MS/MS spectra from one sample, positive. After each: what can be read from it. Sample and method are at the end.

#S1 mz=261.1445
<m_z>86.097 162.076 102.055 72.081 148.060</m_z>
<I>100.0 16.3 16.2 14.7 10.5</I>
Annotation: C11H21N2O5+; most likely C11H20N2O5 as [M+H]+. No structure assigned. Class: Carboxylic acids and derivatives. Estimated probability 0.96. Observed at 6.0 min.
Peak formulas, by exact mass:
  72.081 C4H10N+
  86.097 C5H12N+
  102.055 C4H8NO2+
  148.060 C5H10NO4+
  162.076 C6H12NO4+
Chance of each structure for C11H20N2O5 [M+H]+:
  30% Leu-Glu, CC(C)CC(N)C(=O)NC(CCC(=O)O)C(=O)O
  70% other

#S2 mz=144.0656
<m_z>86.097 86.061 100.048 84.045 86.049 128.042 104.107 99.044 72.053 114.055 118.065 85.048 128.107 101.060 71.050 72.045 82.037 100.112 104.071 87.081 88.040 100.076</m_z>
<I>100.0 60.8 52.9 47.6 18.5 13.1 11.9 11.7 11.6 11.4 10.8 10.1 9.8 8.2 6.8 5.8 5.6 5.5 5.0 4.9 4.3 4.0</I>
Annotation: The ion is C6H10NO3+. This scan alone may not settle the call. Much of the strong signal is not assigned to this ion. Observed at 6.0 min.

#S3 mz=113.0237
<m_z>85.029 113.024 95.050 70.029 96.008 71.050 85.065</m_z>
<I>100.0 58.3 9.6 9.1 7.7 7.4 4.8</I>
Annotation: Tentative composition C5H5O3+. Estimated probability 0.53. Observed at 6.1 min.
Peak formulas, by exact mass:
  85.029 C4H5O2+
  113.024 C5H5O3+ (precursor)

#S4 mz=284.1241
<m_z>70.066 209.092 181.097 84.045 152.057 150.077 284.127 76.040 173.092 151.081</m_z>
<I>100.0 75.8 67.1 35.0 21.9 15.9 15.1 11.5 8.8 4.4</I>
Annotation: C12H18N3O5+; most likely C12H17N3O5 as [M+H]+. No structure assigned. Estimated probability 0.88. Observed at 6.1 min.
Peak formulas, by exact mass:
  70.066 C4H8N+
  76.040 C2H6NO2+
  84.045 C4H6NO+
  152.057 C4H10NO5+
  173.092 C7H13N2O3+
  181.097 C9H13N2O2+
  209.092 C10H13N2O3+
  284.127 C12H18N3O5+ (precursor)
Chance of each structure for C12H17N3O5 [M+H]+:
  16% O=C(O)CNC(=O)C1CCCN1C(=O)C1CCC(=O)N1 (in silico)
  6% O=C1CCC(C(=O)NCC(=O)N2CCCC2C(=O)O)N1
  78% other

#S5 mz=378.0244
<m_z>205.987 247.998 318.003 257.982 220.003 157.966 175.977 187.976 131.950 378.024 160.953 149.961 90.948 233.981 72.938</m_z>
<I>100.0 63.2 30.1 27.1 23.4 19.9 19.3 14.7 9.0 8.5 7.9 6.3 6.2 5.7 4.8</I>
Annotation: Likely inorganic or metal-containing ion. Estimated probability 0.80. Observed at 6.2 min.

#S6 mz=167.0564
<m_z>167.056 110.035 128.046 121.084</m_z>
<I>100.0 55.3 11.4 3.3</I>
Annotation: Likely 1-Methylxanthine, Cn1c(=O)[nH]c2nc[nH]c2c1=O (C6H6N4O2, [M+H]+). Class: Imidazopyrimidines. Estimated probability 0.71. Observed at 6.2 min.
Peak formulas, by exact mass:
  110.035 C4H4N3O+
  128.046 C4H6N3O2+
  167.056 C6H7N4O2+ (precursor)
Chance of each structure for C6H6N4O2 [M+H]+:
  71% 1-Methylxanthine, Cn1c(=O)[nH]c2nc[nH]c2c1=O
  29% other

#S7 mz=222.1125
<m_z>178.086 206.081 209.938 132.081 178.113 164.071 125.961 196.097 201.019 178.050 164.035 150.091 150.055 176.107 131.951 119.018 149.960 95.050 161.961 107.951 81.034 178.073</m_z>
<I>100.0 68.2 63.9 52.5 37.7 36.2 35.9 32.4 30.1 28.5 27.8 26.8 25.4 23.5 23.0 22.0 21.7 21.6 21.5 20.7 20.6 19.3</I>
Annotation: C12H16NO3+; most likely C12H15NO3 as [M+H]+. No structure assigned. Estimated probability 0.89. Observed at 6.2 min.
Peak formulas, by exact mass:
  81.034 C5H5O+
  95.050 C6H7O+
  132.081 C9H10N+
  150.055 C8H8NO2+
  150.091 C9H12NO+
  164.035 C8H6NO3+
  164.071 C9H10NO2+
  176.107 C11H14NO+
  178.050 C9H8NO3+
  178.086 C10H12NO2+
  196.097 C10H14NO3+
  206.081 C11H12NO3+

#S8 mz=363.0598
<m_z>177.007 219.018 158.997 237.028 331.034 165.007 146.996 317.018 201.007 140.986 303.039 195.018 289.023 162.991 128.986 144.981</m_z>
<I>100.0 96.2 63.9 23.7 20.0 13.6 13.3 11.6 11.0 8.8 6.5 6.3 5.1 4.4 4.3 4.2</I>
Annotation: Likely metal adduct ion. Estimated probability 0.80. Observed at 6.2 min.

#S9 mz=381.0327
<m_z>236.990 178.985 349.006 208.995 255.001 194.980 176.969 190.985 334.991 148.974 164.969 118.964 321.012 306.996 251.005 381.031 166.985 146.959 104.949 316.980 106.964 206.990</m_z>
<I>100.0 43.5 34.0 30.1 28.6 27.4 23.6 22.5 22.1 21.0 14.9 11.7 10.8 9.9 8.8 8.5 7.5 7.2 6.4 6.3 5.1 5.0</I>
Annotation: Losses from the precursor: CH4O to 349.006, C2H6O to 334.991, C2H4O2 to 321.012. Observed at 6.2 min.

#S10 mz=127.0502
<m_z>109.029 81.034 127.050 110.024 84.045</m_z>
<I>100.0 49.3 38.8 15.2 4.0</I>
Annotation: The ion is C5H7N2O2+. Observed at 6.2 min.

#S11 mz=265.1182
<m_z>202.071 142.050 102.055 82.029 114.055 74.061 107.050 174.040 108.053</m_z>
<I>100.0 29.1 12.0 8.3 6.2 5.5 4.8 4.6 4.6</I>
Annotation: Tentative composition C13H17N2O4+. This ion alone may not settle the call. Much of the strong signal is not assigned to this ion. Observed at 6.2 min.

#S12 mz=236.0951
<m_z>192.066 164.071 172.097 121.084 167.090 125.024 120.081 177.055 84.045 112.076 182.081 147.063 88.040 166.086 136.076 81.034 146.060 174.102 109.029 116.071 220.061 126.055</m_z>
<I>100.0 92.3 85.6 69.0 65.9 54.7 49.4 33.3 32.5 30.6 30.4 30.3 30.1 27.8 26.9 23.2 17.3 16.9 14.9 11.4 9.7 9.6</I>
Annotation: Likely calcium adduct ion: CaC11H18NO2+. Estimated probability 0.57. Observed at 6.2 min.

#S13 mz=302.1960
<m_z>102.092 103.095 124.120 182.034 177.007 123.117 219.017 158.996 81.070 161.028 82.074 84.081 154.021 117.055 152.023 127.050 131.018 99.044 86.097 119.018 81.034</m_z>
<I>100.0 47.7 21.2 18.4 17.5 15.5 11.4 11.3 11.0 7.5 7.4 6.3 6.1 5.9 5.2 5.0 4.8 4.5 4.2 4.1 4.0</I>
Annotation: Tentative composition C15H28NO5+. Observed at 6.3 min.

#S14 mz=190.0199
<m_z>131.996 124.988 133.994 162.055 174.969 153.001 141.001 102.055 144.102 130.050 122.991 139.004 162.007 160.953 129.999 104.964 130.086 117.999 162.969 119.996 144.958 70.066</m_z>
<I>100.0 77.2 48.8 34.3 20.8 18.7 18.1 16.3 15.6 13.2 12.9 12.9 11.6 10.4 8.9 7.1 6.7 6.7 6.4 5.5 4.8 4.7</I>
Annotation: No annotation. Observed at 6.3 min.

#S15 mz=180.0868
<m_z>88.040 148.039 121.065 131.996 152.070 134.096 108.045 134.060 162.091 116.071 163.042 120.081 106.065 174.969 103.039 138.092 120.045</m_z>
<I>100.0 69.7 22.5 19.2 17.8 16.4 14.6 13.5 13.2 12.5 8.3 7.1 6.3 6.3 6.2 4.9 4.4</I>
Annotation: C6H14NO5+; most likely C6H13NO5 as [M+H]+. No structure assigned. Observed at 6.4 min.

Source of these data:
Instrument: Q Exactive
Study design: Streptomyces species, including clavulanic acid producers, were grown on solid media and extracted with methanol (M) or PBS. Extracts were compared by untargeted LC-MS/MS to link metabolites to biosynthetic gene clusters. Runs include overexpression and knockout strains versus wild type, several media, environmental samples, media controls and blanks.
Extract: methanol
Run type: medium control
Title: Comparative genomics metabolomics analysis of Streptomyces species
